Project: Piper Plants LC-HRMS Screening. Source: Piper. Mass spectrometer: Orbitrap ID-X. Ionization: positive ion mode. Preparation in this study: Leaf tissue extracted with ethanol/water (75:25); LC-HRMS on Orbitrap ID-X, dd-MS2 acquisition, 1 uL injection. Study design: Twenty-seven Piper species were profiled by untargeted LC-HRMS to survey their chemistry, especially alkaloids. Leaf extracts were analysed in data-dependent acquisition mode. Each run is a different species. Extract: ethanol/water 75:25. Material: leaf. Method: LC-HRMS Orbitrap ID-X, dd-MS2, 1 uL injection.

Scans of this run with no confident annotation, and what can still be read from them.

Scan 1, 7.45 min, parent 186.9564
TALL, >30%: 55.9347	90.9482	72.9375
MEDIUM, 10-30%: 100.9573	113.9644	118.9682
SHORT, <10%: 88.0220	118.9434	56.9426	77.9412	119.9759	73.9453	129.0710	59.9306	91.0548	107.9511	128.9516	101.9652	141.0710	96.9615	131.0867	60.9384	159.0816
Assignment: Reads as inorganic or metal-containing ion.

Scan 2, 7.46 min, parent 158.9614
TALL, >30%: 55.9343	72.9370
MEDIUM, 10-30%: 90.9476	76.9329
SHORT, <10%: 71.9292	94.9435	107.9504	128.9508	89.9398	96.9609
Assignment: Reads as inorganic or metal-containing ion.

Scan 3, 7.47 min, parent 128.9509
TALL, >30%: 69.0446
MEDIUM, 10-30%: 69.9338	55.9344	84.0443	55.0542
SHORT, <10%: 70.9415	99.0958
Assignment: Ion formula probably C2H3Cl2O2+. This spectrum alone may not be enough to confirm it. Some main peaks are unassigned, so the spectrum may be mixed.

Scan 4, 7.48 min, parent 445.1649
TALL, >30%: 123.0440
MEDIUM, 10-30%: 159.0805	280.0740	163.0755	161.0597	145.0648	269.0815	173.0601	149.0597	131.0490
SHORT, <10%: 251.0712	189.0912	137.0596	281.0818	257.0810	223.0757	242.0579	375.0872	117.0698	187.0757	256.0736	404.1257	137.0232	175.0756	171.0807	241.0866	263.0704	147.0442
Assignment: Likely formula C27H24O6 ([M+H]+, ion C27H25O6+).
Peak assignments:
- m/z 117.0698 C9H9+
- m/z 123.0440 C7H7O2+
- m/z 131.0490 C9H7O+
- m/z 137.0232 C7H5O3+
- m/z 137.0596 C8H9O2+
- m/z 145.0648 C10H9O+
- m/z 147.0442 C9H7O2+
- m/z 149.0597 C9H9O2+
- m/z 159.0805 C11H11O+
- m/z 161.0597 C10H9O2+
- m/z 163.0755 C10H11O2+
- m/z 171.0807 C12H11O+
- m/z 173.0601 C11H9O2+
- m/z 175.0756 C11H11O2+
- m/z 187.0757 C12H11O2+
- m/z 189.0912 C12H13O2+
- m/z 223.0757 C15H11O2+
- m/z 241.0866 C15H13O3+
- m/z 257.0810 C15H13O4+
- m/z 263.0704 C17H11O3+
- m/z 269.0815 C16H13O4+
- m/z 375.0872 C22H15O6+ loss of C5H10

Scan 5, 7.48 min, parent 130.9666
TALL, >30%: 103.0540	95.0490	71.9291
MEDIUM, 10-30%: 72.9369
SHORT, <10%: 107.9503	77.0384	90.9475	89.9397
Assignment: Reads as inorganic or metal-containing ion. This scan alone may not settle the call.

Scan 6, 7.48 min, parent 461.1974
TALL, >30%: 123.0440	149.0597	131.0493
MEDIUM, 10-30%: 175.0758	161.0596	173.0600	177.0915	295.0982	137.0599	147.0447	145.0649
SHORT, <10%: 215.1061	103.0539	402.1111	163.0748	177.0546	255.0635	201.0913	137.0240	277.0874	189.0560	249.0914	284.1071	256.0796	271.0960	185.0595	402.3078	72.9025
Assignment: Small ions: 137.0599 C8H9O2+, 123.0440 C7H7O2+, 103.0539 C8H7+.

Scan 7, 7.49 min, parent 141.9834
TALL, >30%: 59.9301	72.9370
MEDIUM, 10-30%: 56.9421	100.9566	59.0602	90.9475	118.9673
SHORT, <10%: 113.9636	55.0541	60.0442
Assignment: Reads as inorganic or metal-containing ion.

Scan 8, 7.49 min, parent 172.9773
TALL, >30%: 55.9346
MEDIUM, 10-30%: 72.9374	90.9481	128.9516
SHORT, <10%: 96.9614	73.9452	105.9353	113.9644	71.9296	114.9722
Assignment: Reads as inorganic or metal-containing ion.

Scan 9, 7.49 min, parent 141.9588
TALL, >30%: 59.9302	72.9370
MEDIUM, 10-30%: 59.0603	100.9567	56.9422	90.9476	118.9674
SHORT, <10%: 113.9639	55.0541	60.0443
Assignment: Reads as inorganic or metal-containing ion.

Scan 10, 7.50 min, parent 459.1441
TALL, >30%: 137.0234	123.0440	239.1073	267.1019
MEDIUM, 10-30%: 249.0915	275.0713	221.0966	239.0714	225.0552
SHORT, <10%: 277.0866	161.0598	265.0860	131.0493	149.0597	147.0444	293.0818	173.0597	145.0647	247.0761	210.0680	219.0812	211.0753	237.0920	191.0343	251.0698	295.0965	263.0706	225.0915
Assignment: Ion formula probably C27H23O7+.
Peak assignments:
- m/z 123.0440 C7H7O2+
- m/z 131.0493 C9H7O+
- m/z 137.0234 C7H5O3+
- m/z 145.0647 C10H9O+
- m/z 147.0444 C9H7O2+
- m/z 149.0597 C9H9O2+
- m/z 161.0598 C10H9O2+
- m/z 173.0597 C11H9O2+
- m/z 191.0343 C10H7O4+
- m/z 211.0753 C14H11O2+
- m/z 221.0966 C16H13O+
- m/z 225.0552 C14H9O3+
- m/z 225.0915 C15H13O2+
- m/z 239.1073 C16H15O2+
- m/z 249.0915 C17H13O2+
- m/z 251.0698 C16H11O3+
- m/z 263.0706 C17H11O3+
- m/z 265.0860 C17H13O3+
- m/z 267.1019 C17H15O3+
- m/z 277.0866 C18H13O3+
- m/z 295.0965 C18H15O4+

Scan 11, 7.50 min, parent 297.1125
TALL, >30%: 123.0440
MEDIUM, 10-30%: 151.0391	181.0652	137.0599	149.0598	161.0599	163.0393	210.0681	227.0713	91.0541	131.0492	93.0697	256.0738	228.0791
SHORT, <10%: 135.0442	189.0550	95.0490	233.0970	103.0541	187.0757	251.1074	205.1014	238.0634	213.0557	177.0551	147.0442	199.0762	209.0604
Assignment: Likely formula C18H16O4 ([M+H]+, ion C18H17O4+).
Peak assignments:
- m/z 91.0541 C7H7+
- m/z 93.0697 C7H9+
- m/z 95.0490 C6H7O+
- m/z 103.0541 C8H7+
- m/z 123.0440 C7H7O2+
- m/z 131.0492 C9H7O+
- m/z 135.0442 C8H7O2+
- m/z 137.0599 C8H9O2+
- m/z 147.0442 C9H7O2+
- m/z 149.0598 C9H9O2+
- m/z 151.0391 C8H7O3+
- m/z 161.0599 C10H9O2+
- m/z 163.0393 C9H7O3+
- m/z 177.0551 C10H9O3+
- m/z 181.0652 C13H9O+
- m/z 187.0757 C12H11O2+
- m/z 189.0550 C11H9O3+
- m/z 205.1014 C16H13+ loss of C2H4O4
- m/z 209.0604 C14H9O2+ loss of C4H8O2
- m/z 210.0681 C14H10O2+•

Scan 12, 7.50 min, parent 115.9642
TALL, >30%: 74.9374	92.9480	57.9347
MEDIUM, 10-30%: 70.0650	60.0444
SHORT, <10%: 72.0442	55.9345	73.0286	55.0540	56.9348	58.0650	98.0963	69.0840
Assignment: Likely nickel adduct ion: NiC2H4NO+.

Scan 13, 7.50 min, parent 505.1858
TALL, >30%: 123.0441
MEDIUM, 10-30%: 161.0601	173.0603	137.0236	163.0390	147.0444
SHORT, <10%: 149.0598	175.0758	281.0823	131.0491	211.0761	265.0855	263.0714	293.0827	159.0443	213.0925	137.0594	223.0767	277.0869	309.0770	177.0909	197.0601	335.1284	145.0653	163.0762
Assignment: Ion formula probably C29H29O8+.
Peak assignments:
- m/z 123.0441 C7H7O2+
- m/z 131.0491 C9H7O+
- m/z 137.0236 C7H5O3+
- m/z 147.0444 C9H7O2+
- m/z 149.0598 C9H9O2+
- m/z 159.0443 C10H7O2+
- m/z 161.0601 C10H9O2+
- m/z 163.0390 C9H7O3+
- m/z 173.0603 C11H9O2+
- m/z 175.0758 C11H11O2+
- m/z 211.0761 C14H11O2+
- m/z 265.0855 C17H13O3+

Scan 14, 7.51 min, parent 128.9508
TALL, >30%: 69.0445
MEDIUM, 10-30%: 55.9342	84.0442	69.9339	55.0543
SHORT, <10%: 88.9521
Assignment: Ion formula probably C2H3Cl2O2+. This spectrum alone may not be enough to confirm it. Some main peaks are unassigned, so the spectrum may be mixed.

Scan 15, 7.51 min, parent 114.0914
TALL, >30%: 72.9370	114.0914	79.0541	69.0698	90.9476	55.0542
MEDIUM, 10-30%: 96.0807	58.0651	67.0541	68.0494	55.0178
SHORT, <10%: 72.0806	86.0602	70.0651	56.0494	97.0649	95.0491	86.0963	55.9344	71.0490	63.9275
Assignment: Likely formula C6H11NO ([M+H]+, ion C6H12NO+).
Peak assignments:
- m/z 55.0178 C3H3O+ loss of C3H9N
- m/z 55.0542 C4H7+ loss of C2H5NO
- m/z 56.0494 C3H6N+ loss of C3H6O
- m/z 58.0651 C3H8N+ loss of C3H4O
- m/z 67.0541 C5H7+ loss of CH5NO
- m/z 68.0494 C4H6N+ loss of C2H6O
- m/z 69.0698 C5H9+ loss of CH3NO
- m/z 70.0651 C4H8N+ loss of C2H4O
- m/z 72.0806 C4H10N+ loss of C2H2O
- m/z 79.0541 C6H7+ loss of H2O + NH3
- m/z 86.0602 C4H8NO+ loss of C2H4
- m/z 86.0963 C5H12N+ loss of CO
- m/z 96.0807 C6H10N+ loss of H2O
- m/z 97.0649 C6H9O+ loss of NH3
- m/z 114.0914 C6H12NO+ precursor
Candidates, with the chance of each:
- Caprolactam, OC1=NCCCCC1 as [M+H]+, p=0.12
- Aminocaproic acid, NCCCCCC(=O)O as [M+H-H2O]+, p=0.04
- Leucine, CC(C)CC(N)C(=O)O as [M+H-H2O]+, p=0.04
- 3-iminohexan-2-one, CCCC(=N)C(C)=O as [M+H]+, p=0.03
- not listed, p=0.77

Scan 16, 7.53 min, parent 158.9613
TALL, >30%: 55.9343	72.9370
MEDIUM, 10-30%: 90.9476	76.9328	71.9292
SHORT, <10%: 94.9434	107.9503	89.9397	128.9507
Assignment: Reads as inorganic or metal-containing ion.

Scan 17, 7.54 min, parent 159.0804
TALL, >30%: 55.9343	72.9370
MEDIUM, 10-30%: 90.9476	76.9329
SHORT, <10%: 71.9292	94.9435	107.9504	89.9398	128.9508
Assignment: Ion formula probably C11H11O+. May be an in-source fragment. Some main peaks are unassigned, so the spectrum may be mixed.

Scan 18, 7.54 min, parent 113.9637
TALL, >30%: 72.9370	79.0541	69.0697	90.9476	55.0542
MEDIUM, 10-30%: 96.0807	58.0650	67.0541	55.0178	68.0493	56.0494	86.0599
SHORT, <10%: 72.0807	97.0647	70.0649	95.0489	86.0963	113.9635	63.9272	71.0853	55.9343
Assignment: Likely iron adduct ion: FeC2H4NO+. This scan alone may not settle the call.

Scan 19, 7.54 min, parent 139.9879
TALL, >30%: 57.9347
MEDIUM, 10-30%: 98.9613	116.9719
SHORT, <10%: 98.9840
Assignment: Reads as inorganic or metal-containing ion.
